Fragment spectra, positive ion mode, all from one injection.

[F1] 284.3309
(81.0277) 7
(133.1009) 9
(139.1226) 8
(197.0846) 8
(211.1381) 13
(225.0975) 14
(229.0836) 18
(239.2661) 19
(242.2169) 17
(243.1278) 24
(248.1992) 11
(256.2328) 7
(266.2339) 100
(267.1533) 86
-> Tentative composition C19H42N+. Elutes at 39.6 min.

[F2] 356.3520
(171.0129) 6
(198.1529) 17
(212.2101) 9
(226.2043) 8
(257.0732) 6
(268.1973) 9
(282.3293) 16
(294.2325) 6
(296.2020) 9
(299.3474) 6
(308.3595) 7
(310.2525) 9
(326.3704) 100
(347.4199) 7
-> Tentative composition C22H46NO2+. Elutes at 41.1 min.

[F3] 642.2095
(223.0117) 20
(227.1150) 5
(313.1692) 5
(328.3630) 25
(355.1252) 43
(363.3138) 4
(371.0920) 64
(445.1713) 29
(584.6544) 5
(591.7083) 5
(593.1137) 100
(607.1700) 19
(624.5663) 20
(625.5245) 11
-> Reads as siloxane background ion. This scan alone may not settle the call. (p = 0.93). Elutes at 42.0 min.

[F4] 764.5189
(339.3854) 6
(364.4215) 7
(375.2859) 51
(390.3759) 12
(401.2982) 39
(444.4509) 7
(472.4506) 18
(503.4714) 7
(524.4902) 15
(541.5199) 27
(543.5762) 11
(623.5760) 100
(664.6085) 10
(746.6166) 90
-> Tentative composition C43H75NO8P+. This scan alone may not settle the call. Some main peaks are unassigned, so the spectrum may be mixed. Elutes at 42.8 min.

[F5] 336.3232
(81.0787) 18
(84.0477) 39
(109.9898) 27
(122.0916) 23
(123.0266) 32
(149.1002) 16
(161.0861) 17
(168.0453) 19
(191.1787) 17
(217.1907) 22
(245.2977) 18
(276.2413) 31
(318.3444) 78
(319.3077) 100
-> The ion is C20H43NNaO+. This ion alone may not settle the call. Elutes at 41.1 min.

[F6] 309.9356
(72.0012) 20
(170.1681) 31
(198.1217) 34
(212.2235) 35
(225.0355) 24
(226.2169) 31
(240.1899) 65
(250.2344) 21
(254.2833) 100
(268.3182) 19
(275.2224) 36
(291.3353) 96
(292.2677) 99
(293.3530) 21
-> Unknown. Elutes at 39.0 min.

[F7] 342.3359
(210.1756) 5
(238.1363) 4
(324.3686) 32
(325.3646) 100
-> The ion is C21H44NO2+. This scan alone may not settle the call. Some main peaks are unassigned, so the spectrum may be mixed. Elutes at 39.7 min.

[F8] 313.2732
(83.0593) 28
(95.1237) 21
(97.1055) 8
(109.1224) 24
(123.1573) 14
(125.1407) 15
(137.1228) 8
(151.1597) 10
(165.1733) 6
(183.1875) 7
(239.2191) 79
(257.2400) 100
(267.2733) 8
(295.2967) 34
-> The ion is C19H37O3+. This scan alone may not settle the call. Some main peaks are unassigned, so the spectrum may be mixed. Elutes at 45.1 min.

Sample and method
Sample origin: Homo sapiens
MS platform: LTQ Orbitrap Velos
Preparation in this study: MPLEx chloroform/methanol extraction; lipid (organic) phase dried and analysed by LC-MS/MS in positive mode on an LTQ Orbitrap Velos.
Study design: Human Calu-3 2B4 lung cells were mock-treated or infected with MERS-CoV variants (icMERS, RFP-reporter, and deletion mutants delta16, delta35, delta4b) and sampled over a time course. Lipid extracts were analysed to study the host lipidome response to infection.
Material: Calu-3 2B4 cells
Method: lipidomics, positive mode
Treatment: MERS-CoV delta16 mutant infection
Time: 0 hours
Data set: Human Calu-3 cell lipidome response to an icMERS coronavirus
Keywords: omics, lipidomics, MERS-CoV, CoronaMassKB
